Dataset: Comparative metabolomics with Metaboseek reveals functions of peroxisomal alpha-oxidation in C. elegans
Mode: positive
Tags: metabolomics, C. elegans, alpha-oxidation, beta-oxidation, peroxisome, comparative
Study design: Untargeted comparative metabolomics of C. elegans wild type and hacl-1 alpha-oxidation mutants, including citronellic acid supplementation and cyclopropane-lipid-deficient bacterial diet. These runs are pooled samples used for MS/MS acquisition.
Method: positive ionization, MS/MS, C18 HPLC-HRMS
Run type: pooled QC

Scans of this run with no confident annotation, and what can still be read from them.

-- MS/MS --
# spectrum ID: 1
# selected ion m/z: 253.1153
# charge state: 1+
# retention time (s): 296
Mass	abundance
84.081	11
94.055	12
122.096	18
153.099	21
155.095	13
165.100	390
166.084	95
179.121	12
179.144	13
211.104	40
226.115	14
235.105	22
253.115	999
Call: [M+Na]+ of C10H18N2O4, probably N,N'-Diacetyl-lysine, CC(=O)NCCCCC(NC(C)=O)C(=O)O. Class: Carboxylic acids and derivatives. (p = 0.80).
Structure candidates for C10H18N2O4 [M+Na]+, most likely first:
  N,N'-Diacetyl-lysine, CC(=O)NCCCCC(NC(C)=O)C(=O)O (0.80)
  something else (0.20)
Annotated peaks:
  122.096 C8H12N+
  153.099 C6H14N2NaO+
  165.100 C7H14N2NaO+
  166.084 C7H13NNaO2+
  211.104 C8H16N2NaO3+
  235.105 C10H16N2NaO3+
  253.115 C10H18N2NaO4+ (precursor)

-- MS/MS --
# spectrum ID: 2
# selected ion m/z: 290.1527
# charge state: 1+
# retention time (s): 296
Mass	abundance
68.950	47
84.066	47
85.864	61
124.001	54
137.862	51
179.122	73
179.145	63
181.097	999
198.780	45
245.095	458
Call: Neutral losses: C2H7N to 245.095. Ranked ion formulas (unconfirmed): C12H24N3O3S+ (47% of fragment height). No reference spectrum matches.

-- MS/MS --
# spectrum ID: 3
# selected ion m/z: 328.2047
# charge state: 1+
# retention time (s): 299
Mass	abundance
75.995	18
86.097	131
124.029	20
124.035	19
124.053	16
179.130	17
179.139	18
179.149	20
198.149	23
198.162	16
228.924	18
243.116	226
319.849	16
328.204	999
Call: Fragments with one fitting formula: 86.097 C5H12N+. Ranked ion formulas (unconfirmed): C16H30N3O2S+ (47% of fragment height). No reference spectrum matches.

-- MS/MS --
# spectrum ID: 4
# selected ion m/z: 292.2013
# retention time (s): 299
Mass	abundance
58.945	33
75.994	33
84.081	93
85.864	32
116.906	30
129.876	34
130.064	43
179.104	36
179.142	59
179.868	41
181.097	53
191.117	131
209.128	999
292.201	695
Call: C16H26N3O2+; most likely C16H25N3O2 as [M+H]+. No structure assigned. (p = 0.71).
Annotated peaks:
  84.081 C5H10N+
  130.064 C9H8N+
  179.142 C12H19O+
  181.097 C9H13N2O2+
  191.117 C11H15N2O+
  209.128 C11H17N2O2+
  292.201 C16H26N3O2+ (precursor)

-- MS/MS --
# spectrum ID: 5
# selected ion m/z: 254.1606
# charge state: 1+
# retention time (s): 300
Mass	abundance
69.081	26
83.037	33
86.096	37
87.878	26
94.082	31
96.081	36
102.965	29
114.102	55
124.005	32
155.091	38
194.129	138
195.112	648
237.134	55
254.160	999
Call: [M+H]+ of C11H19N5O2; a weak lead is Verpacamide A, NC(N)=NCCCC1NC(=O)C2CCCN2C1=O or something close to it. Class: Carboxylic acids and derivatives. (p = 0.56).
Structure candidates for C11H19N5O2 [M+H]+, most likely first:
  Verpacamide A, NC(N)=NCCCC1NC(=O)C2CCCN2C1=O (0.56)
  something else (0.44)
Annotated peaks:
  86.096 C5H12N+
  96.081 C6H10N+
  114.102 C5H12N3+
  194.129 C10H16N3O+
  195.112 C10H15N2O2+
  237.134 C11H17N4O2+
  254.160 C11H20N5O2+ (precursor)

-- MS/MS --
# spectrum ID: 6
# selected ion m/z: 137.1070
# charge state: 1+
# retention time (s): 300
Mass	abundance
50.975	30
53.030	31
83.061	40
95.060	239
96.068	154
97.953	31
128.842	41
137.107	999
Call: C8H13N2+; most likely C8H12N2 as [M+H]+. No structure assigned. (p = 0.82).
Annotated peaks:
  83.061 C4H7N2+
  95.060 C5H7N2+
  137.107 C8H13N2+ (precursor)

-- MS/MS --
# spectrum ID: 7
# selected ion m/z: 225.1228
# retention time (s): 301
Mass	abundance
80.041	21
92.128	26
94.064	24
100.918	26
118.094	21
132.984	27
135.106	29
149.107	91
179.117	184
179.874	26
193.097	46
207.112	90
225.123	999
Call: C11H17N2O3+; most likely C11H16N2O3 as [M+H]+. No structure assigned. (p = 0.75).
Structure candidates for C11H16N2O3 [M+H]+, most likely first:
  2-(2-butyl-4-methyl-6-oxo-1H-pyrimidin-5-yl)acetic acid, CCCCc1nc(C)c(CC(=O)O)c(=O)[nH]1 (0.16)
  something else (0.84)
Annotated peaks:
  94.064 C6H8N+
  149.107 C9H13N2+
  179.117 C10H15N2O+
  193.097 C10H13N2O2+
  207.112 C11H15N2O2+
  225.123 C11H17N2O3+ (precursor)

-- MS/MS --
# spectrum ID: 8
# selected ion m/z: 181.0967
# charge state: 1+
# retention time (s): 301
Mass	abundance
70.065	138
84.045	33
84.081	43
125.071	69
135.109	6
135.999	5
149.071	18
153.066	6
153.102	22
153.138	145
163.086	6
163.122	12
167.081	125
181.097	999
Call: Ion formula C9H13N2O2+; adduct and structure open. Possibly formed in the source. (p = 0.99).
Annotated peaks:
  70.065 C4H8N+
  84.045 C4H6NO+
  84.081 C5H10N+
  125.071 C6H9N2O+
  149.071 C8H9N2O+
  153.102 C8H13N2O+
  167.081 C8H11N2O2+
  181.097 C9H13N2O2+ (precursor)

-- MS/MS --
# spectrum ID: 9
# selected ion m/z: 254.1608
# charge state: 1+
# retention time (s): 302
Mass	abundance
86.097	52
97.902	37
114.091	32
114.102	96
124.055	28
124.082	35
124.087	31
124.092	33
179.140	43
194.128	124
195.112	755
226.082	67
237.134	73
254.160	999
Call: [M+H]+ of C11H19N5O2; a weak lead is Verpacamide A, NC(N)=NCCCC1NC(=O)C2CCCN2C1=O or something close to it. Class: Carboxylic acids and derivatives. (p = 0.55).
Structure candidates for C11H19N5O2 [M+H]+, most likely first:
  Verpacamide A, NC(N)=NCCCC1NC(=O)C2CCCN2C1=O (0.55)
  something else (0.45)
Annotated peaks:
  86.097 C5H12N+
  114.091 C6H12NO+
  114.102 C5H12N3+
  124.087 C6H10N3+
  194.128 C10H16N3O+
  195.112 C10H15N2O2+
  237.134 C11H17N4O2+
  254.160 C11H20N5O2+ (precursor)

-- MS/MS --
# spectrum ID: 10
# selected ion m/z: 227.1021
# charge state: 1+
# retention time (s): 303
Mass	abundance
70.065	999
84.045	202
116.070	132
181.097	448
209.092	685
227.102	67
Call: [M+H]+ of C10H14N2O4; a weak lead is Cyclo(Pro-Glu), O=C(O)CCC1NC(=O)C2CCCN2C1=O or something close to it. Class: Carboxylic acids and derivatives. (p = 0.59).
Structure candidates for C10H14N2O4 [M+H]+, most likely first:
  Cyclo(Pro-Glu), O=C(O)CCC1NC(=O)C2CCCN2C1=O (0.59)
  PyroGlu-Pro, O=C1CCC(C(=O)N2CCCC2C(=O)O)N1 (0.04)
  O=C(O)C1CCC(=O)N1C(=O)C1CCCN1 (0.03)
  something else (0.34)
Annotated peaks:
  70.065 C4H8N+
  84.045 C4H6NO+
  116.070 C5H10NO2+
  181.097 C9H13N2O2+
  209.092 C10H13N2O3+
  227.102 C10H15N2O4+ (precursor)

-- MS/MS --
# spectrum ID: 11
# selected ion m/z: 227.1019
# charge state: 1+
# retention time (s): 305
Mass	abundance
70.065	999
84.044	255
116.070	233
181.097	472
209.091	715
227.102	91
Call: [M+H]+ of C10H14N2O4; a weak lead is Cyclo(Pro-Glu), O=C(O)CCC1NC(=O)C2CCCN2C1=O or something close to it. Class: Carboxylic acids and derivatives. (p = 0.59).
Structure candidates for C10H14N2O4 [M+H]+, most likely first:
  Cyclo(Pro-Glu), O=C(O)CCC1NC(=O)C2CCCN2C1=O (0.59)
  PyroGlu-Pro, O=C1CCC(C(=O)N2CCCC2C(=O)O)N1 (0.04)
  O=C(O)C1CCC(=O)N1C(=O)C1CCCN1 (0.03)
  something else (0.34)
Annotated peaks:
  70.065 C4H8N+
  84.044 C4H6NO+
  116.070 C5H10NO2+
  181.097 C9H13N2O2+
  209.091 C10H13N2O3+
  227.102 C10H15N2O4+ (precursor)

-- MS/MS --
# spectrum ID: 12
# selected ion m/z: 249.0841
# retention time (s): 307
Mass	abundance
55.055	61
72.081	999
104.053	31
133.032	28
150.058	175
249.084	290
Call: [M+Na]+ of C10H14N2O4; a weak lead is PyroGlu-Pro, O=C1CCC(C(=O)N2CCCC2C(=O)O)N1 or something close to it. Class: Carboxylic acids and derivatives. Another ion of the same compound would help confirm this. (p = 0.54).
Annotated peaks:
  55.055 C4H7+
  72.081 C4H10N+
  249.084 C10H14N2NaO4+ (precursor)

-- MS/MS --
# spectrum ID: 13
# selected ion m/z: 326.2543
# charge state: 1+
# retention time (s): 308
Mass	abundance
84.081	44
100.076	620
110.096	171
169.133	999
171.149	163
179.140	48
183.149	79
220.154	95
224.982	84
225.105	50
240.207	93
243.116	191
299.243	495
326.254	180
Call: Neutral losses: HCN to 299.243. Fragments with one fitting formula: 171.149 C9H19N2O+, 169.133 C9H17N2O+, 110.096 C7H12N+, 100.076 C5H10NO+. Ranked ion formulas (unconfirmed): C16H32N5O2+ (63% of fragment height). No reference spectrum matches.

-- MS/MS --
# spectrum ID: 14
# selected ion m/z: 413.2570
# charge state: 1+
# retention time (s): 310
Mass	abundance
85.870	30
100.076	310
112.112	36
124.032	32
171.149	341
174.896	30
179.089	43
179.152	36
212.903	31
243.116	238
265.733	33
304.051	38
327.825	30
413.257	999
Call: Fragments with one fitting formula: 171.149 C9H19N2O+, 112.112 C7H14N+, 100.076 C5H10NO+. Ranked ion formulas (unconfirmed): C28H33N2O+ (44% of fragment height). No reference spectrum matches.

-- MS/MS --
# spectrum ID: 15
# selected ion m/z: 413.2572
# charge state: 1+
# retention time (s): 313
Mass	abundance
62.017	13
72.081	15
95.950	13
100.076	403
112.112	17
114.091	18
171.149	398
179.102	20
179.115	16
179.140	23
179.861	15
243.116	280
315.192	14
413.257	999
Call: Fragments with one fitting formula: 171.149 C9H19N2O+, 100.076 C5H10NO+. Ranked ion formulas (unconfirmed): C20H37N4O3S+ (66% of fragment height). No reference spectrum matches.

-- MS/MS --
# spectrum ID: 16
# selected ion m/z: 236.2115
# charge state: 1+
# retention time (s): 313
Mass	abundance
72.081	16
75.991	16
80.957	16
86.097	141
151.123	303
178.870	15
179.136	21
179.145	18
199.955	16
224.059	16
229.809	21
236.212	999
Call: Ion formula C14H26N3+; adduct and structure open. A better scan would help confirm this. (p = 0.97).
Annotated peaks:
  72.081 C4H10N+
  86.097 C5H12N+
  151.123 C9H15N2+
  236.212 C14H26N3+ (precursor)

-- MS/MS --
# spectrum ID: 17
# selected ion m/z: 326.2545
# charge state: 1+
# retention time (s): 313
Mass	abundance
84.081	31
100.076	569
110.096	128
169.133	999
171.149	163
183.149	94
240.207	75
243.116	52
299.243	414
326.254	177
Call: Neutral losses: HCN to 299.243. Ranked ion formulas (unconfirmed): C16H32N5O2+ (86% of fragment height). Top candidate: [M+H]+ of C16H31N5O2. Under C16H32N5O2+: assigned ions: 299.243 C15H31N4O2+, 240.207 C13H26N3O+, 183.149 C10H19N2O+, 171.149 C9H19N2O+, 169.133 C9H17N2O+, 110.096 C7H12N+, 100.076 C5H10NO+. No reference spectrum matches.

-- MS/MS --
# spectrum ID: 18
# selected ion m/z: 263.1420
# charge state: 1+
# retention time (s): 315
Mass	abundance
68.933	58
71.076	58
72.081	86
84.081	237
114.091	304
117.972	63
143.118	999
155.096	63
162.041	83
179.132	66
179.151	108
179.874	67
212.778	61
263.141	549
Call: Fragments with one fitting formula: 143.118 C7H15N2O+, 114.091 C6H12NO+, 84.081 C5H10N+. Ranked ion formulas (unconfirmed): C11H23N2O3S+ (49% of fragment height). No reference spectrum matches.

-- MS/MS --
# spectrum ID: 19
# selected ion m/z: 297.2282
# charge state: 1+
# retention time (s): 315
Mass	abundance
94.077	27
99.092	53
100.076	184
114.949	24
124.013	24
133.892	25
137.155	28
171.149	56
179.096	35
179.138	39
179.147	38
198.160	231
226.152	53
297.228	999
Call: Fragments with one fitting formula: 171.149 C9H19N2O+, 100.076 C5H10NO+, 99.092 C5H11N2+. Formula: undetermined. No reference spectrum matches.

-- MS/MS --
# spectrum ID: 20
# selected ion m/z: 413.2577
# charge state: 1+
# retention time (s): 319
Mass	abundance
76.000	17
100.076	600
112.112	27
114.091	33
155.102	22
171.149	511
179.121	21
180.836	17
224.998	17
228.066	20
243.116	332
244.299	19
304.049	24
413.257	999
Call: Ranked ion formulas (unconfirmed): C28H33N2O+ (55% of fragment height). Top candidate: [M+H]+ of C28H32N2O. Under C28H33N2O+: peaks explained: 243.116 C19H15+, 171.149 C9H19N2O+, 114.091 C6H12NO+, 112.112 C7H14N+, 100.076 C5H10NO+. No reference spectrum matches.

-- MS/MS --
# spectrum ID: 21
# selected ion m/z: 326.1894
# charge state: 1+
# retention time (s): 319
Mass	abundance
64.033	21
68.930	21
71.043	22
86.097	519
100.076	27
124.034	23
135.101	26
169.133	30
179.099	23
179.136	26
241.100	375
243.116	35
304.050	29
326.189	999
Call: Fragments with one fitting formula: 169.133 C9H17N2O+, 100.076 C5H10NO+, 86.097 C5H12N+. Ranked ion formulas (unconfirmed): C16H28N3O2S+ (60% of fragment height). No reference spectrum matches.

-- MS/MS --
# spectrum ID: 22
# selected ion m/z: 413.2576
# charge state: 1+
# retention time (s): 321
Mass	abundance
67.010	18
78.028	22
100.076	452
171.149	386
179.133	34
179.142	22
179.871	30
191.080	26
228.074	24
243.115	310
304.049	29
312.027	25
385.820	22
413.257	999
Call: Fragments with one fitting formula: 171.149 C9H19N2O+, 100.076 C5H10NO+. Formula: undetermined. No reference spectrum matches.

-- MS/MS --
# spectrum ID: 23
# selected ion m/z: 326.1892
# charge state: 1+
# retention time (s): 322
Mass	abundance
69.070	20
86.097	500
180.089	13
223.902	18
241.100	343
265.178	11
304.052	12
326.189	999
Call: Ranked ion formulas (unconfirmed): C16H28N3O2S+ (75% of fragment height). Top candidate: [M+H]+ of C16H27N3O2S. Under C16H28N3O2S+: peaks explained: 241.100 C11H17N2O2S+, 86.097 C5H12N+. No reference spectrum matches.

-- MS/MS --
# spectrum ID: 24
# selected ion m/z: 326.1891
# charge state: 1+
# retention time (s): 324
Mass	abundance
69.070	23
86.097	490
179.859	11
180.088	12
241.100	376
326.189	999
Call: Ranked ion formulas (unconfirmed): C16H28N3O2S+ (77% of fragment height). Top candidate: [M+H]+ of C16H27N3O2S. Under C16H28N3O2S+: fragment formulas: 241.100 C11H17N2O2S+, 86.097 C5H12N+, 69.070 C5H9+. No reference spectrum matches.

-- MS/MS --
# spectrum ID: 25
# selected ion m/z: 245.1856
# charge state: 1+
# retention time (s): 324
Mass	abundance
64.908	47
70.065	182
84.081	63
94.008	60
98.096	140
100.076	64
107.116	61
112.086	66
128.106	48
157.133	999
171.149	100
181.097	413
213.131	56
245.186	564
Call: Ion formula probably C12H25N2O3+. (p = 0.65).
Annotated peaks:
  70.065 C4H8N+
  84.081 C5H10N+
  98.096 C6H12N+
  100.076 C5H10NO+
  128.106 C7H14NO+
  157.133 C8H17N2O+
  171.149 C9H19N2O+
  245.186 C12H25N2O3+ (precursor)

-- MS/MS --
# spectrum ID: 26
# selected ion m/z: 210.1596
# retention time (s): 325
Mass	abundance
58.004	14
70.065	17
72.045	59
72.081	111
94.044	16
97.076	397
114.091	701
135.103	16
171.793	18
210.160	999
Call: C11H20N3O+; most likely C11H19N3O as [M+H]+. No structure assigned. A better scan would help confirm this. (p = 0.74).
Annotated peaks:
  72.045 C3H6NO+
  72.081 C4H10N+
  97.076 C5H9N2+
  114.091 C6H12NO+
  210.160 C11H20N3O+ (precursor)

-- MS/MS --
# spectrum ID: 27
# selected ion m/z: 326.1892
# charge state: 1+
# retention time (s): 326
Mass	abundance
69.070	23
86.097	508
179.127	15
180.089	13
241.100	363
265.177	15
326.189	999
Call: Ranked ion formulas (unconfirmed): C16H28N3O2S+ (69% of fragment height). Top candidate: [M+H]+ of C16H27N3O2S. Under C16H28N3O2S+: peaks explained: 241.100 C11H17N2O2S+, 86.097 C5H12N+, 69.070 C5H9+. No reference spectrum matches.

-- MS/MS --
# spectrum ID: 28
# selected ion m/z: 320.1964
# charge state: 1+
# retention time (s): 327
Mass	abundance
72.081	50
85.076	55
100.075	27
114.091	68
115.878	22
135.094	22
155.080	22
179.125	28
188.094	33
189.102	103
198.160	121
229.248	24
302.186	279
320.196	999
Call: Ion formula probably C17H26N3O3+. (p = 0.83).
Annotated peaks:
  72.081 C4H10N+
  85.076 C4H9N2+
  100.075 C5H10NO+
  114.091 C6H12NO+
  188.094 C11H12N2O+•
  189.102 C11H13N2O+
  198.160 C10H20N3O+
  302.186 C17H24N3O2+
  320.196 C17H26N3O3+ (precursor)

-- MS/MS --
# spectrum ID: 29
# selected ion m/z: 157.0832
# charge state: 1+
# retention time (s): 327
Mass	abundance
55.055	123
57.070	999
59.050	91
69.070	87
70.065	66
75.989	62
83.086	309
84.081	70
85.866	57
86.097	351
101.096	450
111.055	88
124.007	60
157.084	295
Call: Fragments with one fitting formula: 111.055 C5H7N2O+, 101.096 C6H13O+, 84.081 C5H10N+. Formula: undetermined. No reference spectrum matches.
